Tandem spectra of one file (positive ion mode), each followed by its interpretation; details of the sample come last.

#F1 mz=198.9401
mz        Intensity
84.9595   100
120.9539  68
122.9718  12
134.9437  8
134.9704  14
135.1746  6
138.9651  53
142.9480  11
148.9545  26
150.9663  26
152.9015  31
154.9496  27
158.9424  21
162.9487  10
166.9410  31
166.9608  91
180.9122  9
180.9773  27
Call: Likely inorganic or metal-containing ion. Confidence 0.80. Elutes at 19.0 min.

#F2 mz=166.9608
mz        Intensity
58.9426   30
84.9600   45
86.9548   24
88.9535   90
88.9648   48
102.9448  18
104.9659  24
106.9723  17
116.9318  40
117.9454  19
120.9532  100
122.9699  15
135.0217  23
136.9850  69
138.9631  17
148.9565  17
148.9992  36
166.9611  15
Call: Likely inorganic or metal-containing ion. Confidence 0.65. Elutes at 19.0 min.

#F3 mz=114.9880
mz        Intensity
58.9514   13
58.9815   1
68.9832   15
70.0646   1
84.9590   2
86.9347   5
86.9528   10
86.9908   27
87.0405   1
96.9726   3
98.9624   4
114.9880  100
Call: Likely inorganic or metal-containing ion. Confidence 0.80. Elutes at 19.1 min.

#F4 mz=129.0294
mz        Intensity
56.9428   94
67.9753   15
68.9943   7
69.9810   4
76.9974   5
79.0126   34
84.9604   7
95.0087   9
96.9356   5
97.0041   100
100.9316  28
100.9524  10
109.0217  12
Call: Likely inorganic or metal-containing ion. A better scan would help confirm this. Confidence 0.75. Elutes at 18.6 min.

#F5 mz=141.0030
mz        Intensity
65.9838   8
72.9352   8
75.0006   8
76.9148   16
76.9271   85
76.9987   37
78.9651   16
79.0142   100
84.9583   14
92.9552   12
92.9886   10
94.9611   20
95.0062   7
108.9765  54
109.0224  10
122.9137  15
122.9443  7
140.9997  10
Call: Likely inorganic or metal-containing ion. Confidence 0.65. Elutes at 18.9 min.

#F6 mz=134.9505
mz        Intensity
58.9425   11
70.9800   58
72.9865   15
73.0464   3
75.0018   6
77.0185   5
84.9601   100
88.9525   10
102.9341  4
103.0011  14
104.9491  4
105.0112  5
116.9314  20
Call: Likely inorganic or metal-containing ion. Confidence 0.80. Elutes at 18.7 min.

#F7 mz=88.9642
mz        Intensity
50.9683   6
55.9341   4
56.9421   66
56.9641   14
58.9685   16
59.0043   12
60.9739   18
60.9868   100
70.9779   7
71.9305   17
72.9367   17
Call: Likely inorganic or metal-containing ion. Confidence 0.80. Elutes at 19.1 min.

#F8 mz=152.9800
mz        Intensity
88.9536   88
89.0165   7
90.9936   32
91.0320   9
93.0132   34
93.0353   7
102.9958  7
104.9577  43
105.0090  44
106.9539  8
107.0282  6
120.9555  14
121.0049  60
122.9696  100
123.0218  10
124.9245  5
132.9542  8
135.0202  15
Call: Likely inorganic or metal-containing ion. A better scan would help confirm this. Confidence 0.78. Elutes at 18.7 min.

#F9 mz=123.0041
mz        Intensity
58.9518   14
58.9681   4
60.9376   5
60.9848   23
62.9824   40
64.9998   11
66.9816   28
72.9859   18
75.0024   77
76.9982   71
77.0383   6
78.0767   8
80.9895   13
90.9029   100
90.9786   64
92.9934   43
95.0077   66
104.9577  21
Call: Likely inorganic or metal-containing ion. A better scan would help confirm this. Confidence 0.78. Elutes at 19.6 min.

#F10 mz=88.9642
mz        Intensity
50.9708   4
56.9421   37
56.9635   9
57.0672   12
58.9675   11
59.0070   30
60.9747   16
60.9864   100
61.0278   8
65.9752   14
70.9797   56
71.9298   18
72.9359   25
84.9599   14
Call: Likely inorganic or metal-containing ion. Confidence 0.80. Elutes at 19.7 min.

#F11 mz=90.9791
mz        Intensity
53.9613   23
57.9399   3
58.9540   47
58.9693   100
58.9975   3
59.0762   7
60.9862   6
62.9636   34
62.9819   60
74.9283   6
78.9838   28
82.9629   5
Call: Likely inorganic or metal-containing ion. Confidence 0.80. Elutes at 19.0 min.

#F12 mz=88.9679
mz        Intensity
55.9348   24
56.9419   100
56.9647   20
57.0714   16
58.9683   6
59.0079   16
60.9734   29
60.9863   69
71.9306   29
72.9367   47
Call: Likely inorganic or metal-containing ion. Confidence 0.80. Elutes at 18.6 min.

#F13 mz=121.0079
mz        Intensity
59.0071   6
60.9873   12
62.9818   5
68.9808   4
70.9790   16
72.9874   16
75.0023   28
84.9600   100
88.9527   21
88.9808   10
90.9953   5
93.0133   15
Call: Likely inorganic or metal-containing ion. Confidence 0.80. Elutes at 19.2 min.

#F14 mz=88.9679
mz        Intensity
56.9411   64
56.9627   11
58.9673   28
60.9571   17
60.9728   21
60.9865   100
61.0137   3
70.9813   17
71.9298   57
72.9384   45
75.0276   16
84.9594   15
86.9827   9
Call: Likely inorganic or metal-containing ion. Confidence 0.80. Elutes at 19.2 min.

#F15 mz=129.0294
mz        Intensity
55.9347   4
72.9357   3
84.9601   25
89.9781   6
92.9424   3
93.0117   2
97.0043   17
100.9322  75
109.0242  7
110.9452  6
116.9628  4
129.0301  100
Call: Likely inorganic or metal-containing ion. Confidence 0.80. Elutes at 19.6 min.

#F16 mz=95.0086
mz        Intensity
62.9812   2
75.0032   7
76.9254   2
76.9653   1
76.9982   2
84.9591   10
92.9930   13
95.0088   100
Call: Neutral losses: H2O to 76.9982, HF to 75.0032, CH4O to 62.9812. Elutes at 19.2 min.

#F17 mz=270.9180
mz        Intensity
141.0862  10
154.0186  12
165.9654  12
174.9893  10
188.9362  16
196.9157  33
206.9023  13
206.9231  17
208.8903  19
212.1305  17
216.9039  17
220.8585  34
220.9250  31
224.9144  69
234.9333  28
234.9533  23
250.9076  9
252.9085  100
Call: Likely inorganic or metal-containing ion. Confidence 0.65. Elutes at 19.1 min.

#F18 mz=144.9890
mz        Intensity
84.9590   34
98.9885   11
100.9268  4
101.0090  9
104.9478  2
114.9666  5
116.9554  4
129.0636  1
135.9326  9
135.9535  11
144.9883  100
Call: Likely inorganic or metal-containing ion. Confidence 0.80. Elutes at 19.0 min.

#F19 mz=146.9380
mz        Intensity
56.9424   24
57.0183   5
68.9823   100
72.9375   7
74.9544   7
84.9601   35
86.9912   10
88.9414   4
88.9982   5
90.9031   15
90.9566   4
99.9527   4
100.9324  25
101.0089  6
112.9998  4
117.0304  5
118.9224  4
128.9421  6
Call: Likely inorganic or metal-containing ion. Confidence 0.80. Elutes at 19.4 min.

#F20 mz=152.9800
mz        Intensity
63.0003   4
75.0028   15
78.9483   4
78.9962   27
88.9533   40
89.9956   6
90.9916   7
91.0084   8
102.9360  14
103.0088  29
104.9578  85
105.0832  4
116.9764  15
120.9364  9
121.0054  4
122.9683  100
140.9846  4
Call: Likely inorganic or metal-containing ion. Confidence 0.80. Elutes at 19.7 min.

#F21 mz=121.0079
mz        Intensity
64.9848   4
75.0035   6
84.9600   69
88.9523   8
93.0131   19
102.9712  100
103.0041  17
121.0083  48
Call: Likely inorganic or metal-containing ion. Confidence 0.80. Elutes at 19.7 min.

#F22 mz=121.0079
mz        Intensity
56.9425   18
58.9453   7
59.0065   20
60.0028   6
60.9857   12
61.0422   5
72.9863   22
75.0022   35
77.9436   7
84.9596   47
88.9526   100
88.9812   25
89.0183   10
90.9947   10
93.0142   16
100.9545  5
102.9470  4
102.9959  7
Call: Likely inorganic or metal-containing ion. A better scan would help confirm this. Confidence 0.78. Elutes at 18.7 min.

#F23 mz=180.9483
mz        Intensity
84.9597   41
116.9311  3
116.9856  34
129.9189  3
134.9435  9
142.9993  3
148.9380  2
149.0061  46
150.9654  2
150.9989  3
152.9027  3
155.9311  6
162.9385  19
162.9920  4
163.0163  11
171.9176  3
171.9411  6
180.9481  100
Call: Likely inorganic or metal-containing ion. Confidence 0.80. Elutes at 18.6 min.

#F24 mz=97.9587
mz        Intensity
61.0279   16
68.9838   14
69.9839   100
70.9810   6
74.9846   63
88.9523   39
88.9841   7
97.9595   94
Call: Likely inorganic or metal-containing ion. Confidence 0.80. Elutes at 18.8 min.

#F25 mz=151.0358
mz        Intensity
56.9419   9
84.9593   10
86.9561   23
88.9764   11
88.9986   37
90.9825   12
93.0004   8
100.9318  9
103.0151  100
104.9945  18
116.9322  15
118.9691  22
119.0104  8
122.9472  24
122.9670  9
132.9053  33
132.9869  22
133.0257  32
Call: Neutral losses: H2O to 133.0257, C2H6O to 104.9945. Elutes at 19.7 min.

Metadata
Species: Mus musculus
MS platform: 6545 Q-TOF LC/MS
Sample: latitude and longitude as deposited: 40.00 N, 83.02 W; material: bronchoalveolar lavage fluid; treatment: sham; extract: chloroform-methanol-water (1:3:1); health: ARDS (acute respiratory distress syndrome)
Title: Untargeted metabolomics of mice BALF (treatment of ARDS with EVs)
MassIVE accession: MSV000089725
